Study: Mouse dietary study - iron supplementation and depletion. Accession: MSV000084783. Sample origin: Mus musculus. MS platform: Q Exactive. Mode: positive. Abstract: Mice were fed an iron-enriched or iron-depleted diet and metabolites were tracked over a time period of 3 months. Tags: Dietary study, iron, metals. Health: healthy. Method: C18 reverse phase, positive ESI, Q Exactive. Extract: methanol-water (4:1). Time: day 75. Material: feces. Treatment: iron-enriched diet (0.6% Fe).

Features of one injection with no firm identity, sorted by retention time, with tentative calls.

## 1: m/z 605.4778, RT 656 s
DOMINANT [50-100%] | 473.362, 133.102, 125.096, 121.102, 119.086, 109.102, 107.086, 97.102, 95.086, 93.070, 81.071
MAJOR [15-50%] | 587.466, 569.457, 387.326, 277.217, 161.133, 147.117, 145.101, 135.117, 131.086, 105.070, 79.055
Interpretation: Tentative composition C37H65O6+.
Fragment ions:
- m/z 79.055 C6H7+
- m/z 81.071 C6H9+
- m/z 93.070 C7H9+
- m/z 95.086 C7H11+
- m/z 97.102 C7H13+
- m/z 105.070 C8H9+
- m/z 107.086 C8H11+
- m/z 109.102 C8H13+
- m/z 119.086 C9H11+
- m/z 121.102 C9H13+
- m/z 125.096 C8H13O+
- m/z 131.086 C10H11+
- m/z 133.102 C10H13+
- m/z 135.117 C10H15+
- m/z 145.101 C11H13+
- m/z 147.117 C11H15+
- m/z 161.133 C12H17+
- m/z 277.217 C18H29O2+
- m/z 387.326 C26H43O2+
- m/z 569.457 C37H61O4+ (2 H2O lost)

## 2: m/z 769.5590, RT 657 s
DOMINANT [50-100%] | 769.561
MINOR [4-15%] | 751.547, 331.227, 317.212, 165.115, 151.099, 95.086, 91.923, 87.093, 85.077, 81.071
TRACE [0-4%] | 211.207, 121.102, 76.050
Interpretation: Low-mass fragments fit 121.102 C9H13+, 95.086 C7H11+, 87.093 C4H11N2+, 85.077 C4H9N2+, 81.071 C6H9+. No formula scored well. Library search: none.

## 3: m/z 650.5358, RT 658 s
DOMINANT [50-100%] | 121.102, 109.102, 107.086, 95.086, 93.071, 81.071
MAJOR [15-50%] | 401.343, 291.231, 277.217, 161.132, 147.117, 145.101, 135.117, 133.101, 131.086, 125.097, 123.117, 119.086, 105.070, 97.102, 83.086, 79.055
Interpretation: Tentative composition C39H72NO6+. This ion alone may not settle the call. Confidence 0.58.
Fragment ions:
- m/z 79.055 C6H7+
- m/z 81.071 C6H9+
- m/z 83.086 C6H11+
- m/z 93.071 C7H9+
- m/z 95.086 C7H11+
- m/z 97.102 C7H13+
- m/z 105.070 C8H9+
- m/z 107.086 C8H11+
- m/z 109.102 C8H13+
- m/z 119.086 C9H11+
- m/z 121.102 C9H13+
- m/z 123.117 C9H15+
- m/z 125.097 C8H13O+
- m/z 131.086 C10H11+
- m/z 133.101 C10H13+
- m/z 135.117 C10H15+
- m/z 145.101 C11H13+
- m/z 147.117 C11H15+
- m/z 161.132 C12H17+
- m/z 277.217 C18H29O2+
- m/z 401.343 C27H45O2+

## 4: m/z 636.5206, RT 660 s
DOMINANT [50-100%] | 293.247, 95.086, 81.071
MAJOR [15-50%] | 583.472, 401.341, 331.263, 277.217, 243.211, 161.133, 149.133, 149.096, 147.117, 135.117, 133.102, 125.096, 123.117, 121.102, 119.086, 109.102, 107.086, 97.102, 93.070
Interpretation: Tentative composition C38H70NO6+. This ion alone may not settle the call. Confidence 0.54.
Fragment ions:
- m/z 81.071 C6H9+
- m/z 93.070 C7H9+
- m/z 95.086 C7H11+
- m/z 97.102 C7H13+
- m/z 107.086 C8H11+
- m/z 109.102 C8H13+
- m/z 119.086 C9H11+
- m/z 121.102 C9H13+
- m/z 123.117 C9H15+
- m/z 125.096 C8H13O+
- m/z 133.102 C10H13+
- m/z 135.117 C10H15+
- m/z 147.117 C11H15+
- m/z 149.096 C10H13O+
- m/z 149.133 C11H17+
- m/z 161.133 C12H17+
- m/z 243.211 C18H27+
- m/z 277.217 C18H29O2+
- m/z 583.472 C38H63O4+ (2 H2O + NH3 lost)

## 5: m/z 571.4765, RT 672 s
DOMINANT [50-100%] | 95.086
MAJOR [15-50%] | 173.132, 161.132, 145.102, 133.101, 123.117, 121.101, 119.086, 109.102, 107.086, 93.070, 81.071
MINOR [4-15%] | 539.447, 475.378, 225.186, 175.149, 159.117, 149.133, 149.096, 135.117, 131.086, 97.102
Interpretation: Low-mass fragments fit 161.132 C12H17+, 159.117 C12H15+, 149.133 C11H17+, 145.102 C11H13+, 135.117 C10H15+, 133.101 C10H13+, 131.086 C10H11+, 123.117 C9H15+, 121.101 C9H13+, 119.086 C9H11+, 109.102 C8H13+, 107.086 C8H11+, 97.102 C7H13+, 95.086 C7H11+, 93.070 C7H9+, 81.071 C6H9+. Candidate ion formulas, none certain: C34H67O4S+, score 0.16. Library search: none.

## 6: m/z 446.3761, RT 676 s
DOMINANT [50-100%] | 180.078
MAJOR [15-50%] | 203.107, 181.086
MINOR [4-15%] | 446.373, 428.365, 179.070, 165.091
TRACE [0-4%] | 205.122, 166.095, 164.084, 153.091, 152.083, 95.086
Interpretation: Candidate ion formulas, none certain: C25H53NO3P+, score 0.30; C27H48N3O2+, score 0.12. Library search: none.

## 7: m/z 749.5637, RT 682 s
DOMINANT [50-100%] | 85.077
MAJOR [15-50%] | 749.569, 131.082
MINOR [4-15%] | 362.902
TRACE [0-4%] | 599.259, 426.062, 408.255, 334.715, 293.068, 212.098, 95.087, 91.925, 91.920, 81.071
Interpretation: Low-mass fragments fit 131.082 C5H11N2O2+, 85.077 C4H9N2+. No formula scored well. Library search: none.

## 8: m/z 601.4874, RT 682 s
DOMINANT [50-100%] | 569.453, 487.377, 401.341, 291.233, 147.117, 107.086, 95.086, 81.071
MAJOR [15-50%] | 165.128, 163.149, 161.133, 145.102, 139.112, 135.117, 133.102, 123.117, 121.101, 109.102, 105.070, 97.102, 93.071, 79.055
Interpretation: Low-mass fragments fit 163.149 C12H19+, 161.133 C12H17+, 147.117 C11H15+, 145.102 C11H13+, 135.117 C10H15+, 133.102 C10H13+, 123.117 C9H15+, 121.101 C9H13+, 109.102 C8H13+, 107.086 C8H11+, 105.070 C8H9+, 97.102 C7H13+, 95.086 C7H11+, 93.071 C7H9+, 81.071 C6H9+, 79.055 C6H7+. No formula scored well. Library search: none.

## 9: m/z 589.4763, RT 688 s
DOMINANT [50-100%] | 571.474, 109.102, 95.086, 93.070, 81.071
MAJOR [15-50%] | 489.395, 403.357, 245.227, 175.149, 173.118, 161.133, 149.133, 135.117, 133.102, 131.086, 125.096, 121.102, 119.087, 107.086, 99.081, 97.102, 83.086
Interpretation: Low-mass fragments fit 173.118 C9H17O3+, 161.133 C12H17+, 149.133 C11H17+, 135.117 C10H15+, 133.102 C10H13+, 131.086 C10H11+, 121.102 C9H13+, 119.087 C9H11+, 109.102 C8H13+, 107.086 C8H11+, 99.081 C6H11O+, 97.102 C7H13+, 95.086 C7H11+, 93.070 C7H9+, 83.086 C6H11+, 81.071 C6H9+. No formula scored well. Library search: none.

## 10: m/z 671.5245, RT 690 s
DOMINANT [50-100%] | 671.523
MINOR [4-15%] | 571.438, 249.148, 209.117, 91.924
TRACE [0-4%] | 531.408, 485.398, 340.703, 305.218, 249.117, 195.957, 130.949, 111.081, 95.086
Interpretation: Low-mass fragments fit 111.081 C7H11O+, 95.086 C7H11+. No formula scored well. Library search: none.

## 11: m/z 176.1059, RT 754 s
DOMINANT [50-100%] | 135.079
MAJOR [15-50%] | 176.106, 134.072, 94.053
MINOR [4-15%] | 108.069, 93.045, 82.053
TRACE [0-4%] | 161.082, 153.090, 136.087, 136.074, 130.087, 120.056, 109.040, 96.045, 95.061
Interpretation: Low-mass fragments fit 134.072 C7H8N3+. No formula scored well. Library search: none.

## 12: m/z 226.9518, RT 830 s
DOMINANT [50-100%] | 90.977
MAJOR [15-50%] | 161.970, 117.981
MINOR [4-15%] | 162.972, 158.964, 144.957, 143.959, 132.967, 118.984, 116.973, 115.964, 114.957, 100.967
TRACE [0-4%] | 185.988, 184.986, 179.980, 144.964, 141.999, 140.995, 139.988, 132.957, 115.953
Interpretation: Likely inorganic or metal-containing ion. Confidence 0.80.

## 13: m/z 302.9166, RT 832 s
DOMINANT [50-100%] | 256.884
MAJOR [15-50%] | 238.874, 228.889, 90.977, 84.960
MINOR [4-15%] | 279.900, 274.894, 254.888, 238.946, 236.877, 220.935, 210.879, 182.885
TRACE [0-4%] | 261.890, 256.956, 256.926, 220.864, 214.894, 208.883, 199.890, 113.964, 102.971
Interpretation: Likely inorganic or metal-containing ion. Confidence 0.80.
